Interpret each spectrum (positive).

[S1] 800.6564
184.074 999 C5H15NO4P+
195.003 231
185.077 171
662.592 138
443.246 109
513.270 97
157.081 92
146.979 89
535.299 88
205.197 83 C15H25+
274.104 79 C8H21NO7P+
351.262 79
166.062 77 C5H13NO3P+
171.121 74
98.984 73 H4O4P+
456.807 73
295.230 71
560.417 71
281.235 70
620.585 70
362.103 68
540.430 68
Assignment: Tentatively the lipid PC O-38:2 (C46H90NO7P, [M+H]+). tR 8.0 min.

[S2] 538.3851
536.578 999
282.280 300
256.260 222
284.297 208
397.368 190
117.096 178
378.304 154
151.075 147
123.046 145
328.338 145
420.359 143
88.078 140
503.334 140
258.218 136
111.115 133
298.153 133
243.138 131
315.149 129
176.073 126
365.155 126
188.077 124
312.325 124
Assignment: Ion formula probably C27H57NO7P+. This scan alone may not settle the call. tR 9.1 min.

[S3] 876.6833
184.074 999 C5H15NO4P+
689.645 181 C45H85O4+ (C7H10NO3P lost)
415.167 129
81.077 112
305.979 102
872.674 100
844.673 99
146.986 97
339.280 88
184.100 82
314.098 80
534.484 78
227.198 75
415.025 75
603.549 75
151.073 74
368.161 74
249.258 73 C18H33+
86.101 71
331.138 71
516.183 71
556.321 71
Assignment: Probably PC O-44:6, C52H94NO7P, as [M+H]+. tR 9.5 min.

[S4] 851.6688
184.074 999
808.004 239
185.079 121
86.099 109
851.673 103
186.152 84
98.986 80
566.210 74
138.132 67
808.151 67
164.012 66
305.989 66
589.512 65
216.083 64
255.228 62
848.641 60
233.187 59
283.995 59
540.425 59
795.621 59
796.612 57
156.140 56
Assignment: Ion formula probably C47H93N2NaO7P+. This ion alone may not settle the call. tR 9.5 min.

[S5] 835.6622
184.074 999
776.590 562 C44H84NNaO6P+ (C3H9N lost)
256.954 354
652.607 310
835.668 296 precursor
832.672 270
575.493 264
654.623 246
723.559 240
551.509 231
696.640 193
265.255 190 C18H33O+
283.059 188
780.553 185
157.185 179
778.604 179 C44H86NNaO6P+ (C3H7N lost)
208.886 173
353.224 173
388.294 173 C19H44NNaO3P+
567.437 173
795.474 173
185.091 167
Assignment: Ion formula probably C47H93N2NaO6P+. This ion alone may not settle the call. tR 13.2 min.

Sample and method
Species named by the depositors: Homo sapiens
Acquired on: maXis
Preparation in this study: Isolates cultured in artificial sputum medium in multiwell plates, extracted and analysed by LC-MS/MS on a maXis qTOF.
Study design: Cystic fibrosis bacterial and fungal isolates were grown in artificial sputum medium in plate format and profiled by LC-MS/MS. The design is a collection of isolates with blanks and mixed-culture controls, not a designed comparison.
Run details: material: culture; medium: artificial sputum medium
Dataset: CF Strains ASM Media
Tags: Cystic Fibrosis, isolates, pathogen
